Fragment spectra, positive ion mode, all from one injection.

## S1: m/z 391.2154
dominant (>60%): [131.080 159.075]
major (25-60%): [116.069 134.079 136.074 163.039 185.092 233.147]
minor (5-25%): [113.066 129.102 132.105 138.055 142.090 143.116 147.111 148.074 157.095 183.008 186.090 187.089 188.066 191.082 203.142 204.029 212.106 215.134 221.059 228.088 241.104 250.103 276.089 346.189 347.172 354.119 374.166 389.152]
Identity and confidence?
Small ions: 147.111 C6H15N2O2+, 134.079 C5H12NO3+, 131.080 C5H11N2O2+, 116.069 C5H10NO2+. No formula scored well. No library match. tR 0.8 min.

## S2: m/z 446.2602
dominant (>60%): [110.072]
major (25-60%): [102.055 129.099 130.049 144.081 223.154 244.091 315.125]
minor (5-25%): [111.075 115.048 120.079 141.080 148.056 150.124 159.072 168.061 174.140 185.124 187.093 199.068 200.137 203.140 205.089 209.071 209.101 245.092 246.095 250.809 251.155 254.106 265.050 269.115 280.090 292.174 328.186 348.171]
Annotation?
Small ions: 115.048 C4H7N2O2+, 102.055 C4H8NO2+. No formula scored well. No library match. tR 1.4 min.

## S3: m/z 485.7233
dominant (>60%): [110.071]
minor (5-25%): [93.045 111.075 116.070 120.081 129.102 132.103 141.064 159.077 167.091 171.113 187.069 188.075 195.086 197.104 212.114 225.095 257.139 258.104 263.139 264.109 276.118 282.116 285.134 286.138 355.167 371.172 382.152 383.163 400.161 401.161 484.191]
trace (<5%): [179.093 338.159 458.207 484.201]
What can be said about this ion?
Small ions: 132.103 C6H14NO2+, 116.070 C5H10NO2+. No formula scored well. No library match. tR 2.9 min.

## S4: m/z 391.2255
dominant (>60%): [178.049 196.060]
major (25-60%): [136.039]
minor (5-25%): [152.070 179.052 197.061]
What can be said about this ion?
Formula candidates: C18H35N2O5S+ 0.10. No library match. tR 2.1 min.

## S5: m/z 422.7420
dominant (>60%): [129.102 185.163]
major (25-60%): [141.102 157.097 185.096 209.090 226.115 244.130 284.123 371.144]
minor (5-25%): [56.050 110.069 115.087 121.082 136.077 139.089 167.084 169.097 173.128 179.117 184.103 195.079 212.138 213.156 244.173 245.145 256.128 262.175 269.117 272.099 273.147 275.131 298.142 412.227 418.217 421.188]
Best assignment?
Small ions: 115.087 C5H11N2O+, 56.050 C3H6N+. No formula scored well. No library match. tR 2.6 min.

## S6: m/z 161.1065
dominant (>60%): [143.072 144.079 [C10H10N+ (loss of NH3)]]
major (25-60%): [115.054 [C9H7+ (loss of CH6N2)]]
minor (5-25%): [50.011 91.054 [C7H7+ (loss of C3H6N2)] 103.053 [C8H7+ (loss of C2H6N2)] 116.064 117.020 117.065 127.054 128.052 129.071 142.067 145.081 155.058]
trace (<5%): [95.868 104.056 118.056 118.941 129.050 130.057 132.048 132.076 143.992 146.081 146.162]
Annotation?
Likely Tryptamine, NCCc1c[nH]c2ccccc12 (C10H12N2, [M+H]+). Class: Indoles and derivatives. This scan alone may not settle the call. tR 1.6 min.
Structure candidates for C10H12N2 [M+H]+, most likely first: Tryptamine, NCCc1c[nH]c2ccccc12 (78%); none of these (22%)

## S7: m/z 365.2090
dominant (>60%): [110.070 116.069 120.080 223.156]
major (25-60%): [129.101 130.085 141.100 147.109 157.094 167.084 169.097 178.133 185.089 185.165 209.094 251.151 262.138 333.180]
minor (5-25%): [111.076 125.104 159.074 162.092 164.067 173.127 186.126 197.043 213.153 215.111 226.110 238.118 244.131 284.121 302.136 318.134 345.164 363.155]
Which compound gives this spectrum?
Mass differences fit CH4O to 333.180. Small ions: 116.069 C5H10NO2+. No formula scored well. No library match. tR 0.7 min.

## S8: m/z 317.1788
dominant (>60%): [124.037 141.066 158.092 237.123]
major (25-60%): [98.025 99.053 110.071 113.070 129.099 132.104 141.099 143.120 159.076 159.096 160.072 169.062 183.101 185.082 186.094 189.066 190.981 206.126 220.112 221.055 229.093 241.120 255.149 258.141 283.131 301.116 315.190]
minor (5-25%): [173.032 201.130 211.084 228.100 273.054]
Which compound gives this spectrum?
Small ions: 98.025 C4H4NO2+. No formula scored well. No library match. tR 0.8 min.

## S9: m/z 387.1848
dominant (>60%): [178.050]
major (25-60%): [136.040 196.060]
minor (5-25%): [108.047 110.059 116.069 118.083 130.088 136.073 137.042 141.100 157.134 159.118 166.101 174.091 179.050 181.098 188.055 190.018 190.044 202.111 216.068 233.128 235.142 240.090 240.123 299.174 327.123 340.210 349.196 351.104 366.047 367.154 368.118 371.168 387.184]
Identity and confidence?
Small ions: 116.069 C5H10NO2+. Formula candidates: C20H27N4O2S+ 0.15. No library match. tR 1.9 min.

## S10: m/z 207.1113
dominant (>60%): [162.054 [C9H8NO2+ (loss of C2H7N)]]
major (25-60%): [144.043 [C9H6NO+ (loss of C2H9NO)]]
minor (5-25%): [110.067 116.050 [C8H6N+ (loss of C3H9NO2)] 118.065 [C8H8N+ (loss of C3H7NO2)] 134.060 [C8H8NO+ (loss of C3H7NO)] 145.048 146.060 [C9H8NO+ (loss of C2H7NO)] 146.096 [C10H12N+ (loss of CH3NO2)] 148.038 [C8H6NO2+ (loss of C3H9N)] 163.058 164.098 207.113 [precursor]]
trace (<5%): [106.067 120.043 [C7H6NO+ (loss of C4H9NO)] 120.077 129.102 132.080 [C9H10N+ (loss of C2H5NO2)] 143.074 147.090 [C9H11N2+ (loss of C2H4O2)] 188.071 190.115]
Identity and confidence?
C11H15N2O2+; most likely C11H14N2O2 as [M+H]+. No structure assigned. tR 0.8 min.

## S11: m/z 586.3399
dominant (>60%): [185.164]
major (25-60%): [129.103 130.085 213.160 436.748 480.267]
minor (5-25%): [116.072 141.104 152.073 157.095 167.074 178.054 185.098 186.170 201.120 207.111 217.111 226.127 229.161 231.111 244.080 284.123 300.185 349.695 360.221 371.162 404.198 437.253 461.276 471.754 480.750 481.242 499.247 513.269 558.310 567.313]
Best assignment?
Mass differences fit C2H4 to 558.310. Small ions: 116.072 C5H10NO2+. No formula scored well. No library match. tR 2.4 min.

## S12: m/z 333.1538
dominant (>60%): [159.092 [C10H11N2+]]
major (25-60%): [132.080 [C9H10N+] 144.082 158.083 170.061 [C11H8NO+] 187.086 [C11H11N2O+] 205.990 224.001 237.134 [C11H17N4O2+ (loss of C5H4O2)] 245.092 [C13H13N2O3+ (loss of C3H8N2O)] 249.983]
minor (5-25%): [99.054 [C4H7N2O+] 110.072 [C5H8N3+] 130.063 [C9H8N+] 130.088 134.054 [C3H8N3O3+] 139.047 142.069 150.057 164.123 167.973 171.063 181.984 185.110 187.981 188.091 196.006 203.085 206.996 221.113 225.007 230.132 238.083 267.990 315.099 317.117]
Identity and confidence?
Tentative composition C16H21N4O4+. tR 1.9 min.
Structure candidates for C16H20N4O4 [M+H]+, most likely first: CC(N)C(=O)NC(Cc1c[nH]c2ccccc12)C(=O)NCC(=O)O (16%); CC(NC(=O)C(N)Cc1c[nH]c2ccccc12)C(=O)NCC(=O)O (13%); tryptophylglutamine, NC(=O)CCC(NC(=O)C(N)Cc1c[nH]c2ccccc12)C(=O)O (9%); Tryptophyl-Gamma-glutamate, NC(CCC(=O)NC(=O)C(N)Cc1c[nH]c2ccccc12)C(=O)O (3%); none of these (59%)

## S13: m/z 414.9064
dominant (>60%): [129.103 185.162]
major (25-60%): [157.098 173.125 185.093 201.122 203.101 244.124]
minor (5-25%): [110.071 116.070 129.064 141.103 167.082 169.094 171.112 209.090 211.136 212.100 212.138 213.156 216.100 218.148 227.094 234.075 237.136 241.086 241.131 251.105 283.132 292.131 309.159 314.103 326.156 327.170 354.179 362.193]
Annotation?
Small ions: 141.103 C7H13N2O+, 116.070 C5H10NO2+. No formula scored well. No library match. tR 2.5 min.

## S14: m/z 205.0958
dominant (>60%): [103.054 [C8H7+] 120.080]
major (25-60%): [129.102 143.071]
minor (5-25%): [45.915 73.907 91.055 [C7H7+] 96.066 97.065 [C6H9O+] 102.050 105.071 [C8H9+] 106.068 108.041 111.093 112.972 116.975 121.082 130.065 [C9H8N+ (loss of C2H5NO2)] 130.085 131.047 132.112 138.061 140.001 145.086 146.085 147.045 [C9H7O2+ (loss of C2H6N2)] 159.043 [C10H7O2+ (loss of CH6N2)] 177.039 177.061 179.074 181.019 184.034 186.123 187.134 189.024 200.091]
Best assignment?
Tentative composition C11H13N2O2+. tR 2.9 min.

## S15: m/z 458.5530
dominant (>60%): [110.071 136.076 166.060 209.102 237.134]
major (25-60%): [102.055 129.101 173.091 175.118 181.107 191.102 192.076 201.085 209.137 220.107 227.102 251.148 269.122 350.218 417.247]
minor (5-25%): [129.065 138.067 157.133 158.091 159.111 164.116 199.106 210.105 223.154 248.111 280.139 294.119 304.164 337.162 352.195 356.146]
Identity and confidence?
Small ions: 102.055 C4H8NO2+. No formula scored well. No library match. tR 3.1 min.

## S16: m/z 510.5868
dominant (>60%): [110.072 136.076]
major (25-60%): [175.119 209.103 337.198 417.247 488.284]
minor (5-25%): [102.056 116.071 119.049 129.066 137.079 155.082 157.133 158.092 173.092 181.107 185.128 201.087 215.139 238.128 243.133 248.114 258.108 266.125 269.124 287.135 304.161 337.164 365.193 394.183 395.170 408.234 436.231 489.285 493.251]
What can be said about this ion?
Small ions: 116.071 C5H10NO2+, 102.056 C4H8NO2+. No formula scored well. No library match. tR 3.3 min.

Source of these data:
Organism: Homo sapiens
MS platform: maXis
Study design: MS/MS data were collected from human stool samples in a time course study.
Method: maXis instrument, MS/MS
Material: stool
Data set: Human Stool Study from Human Stool
Accession: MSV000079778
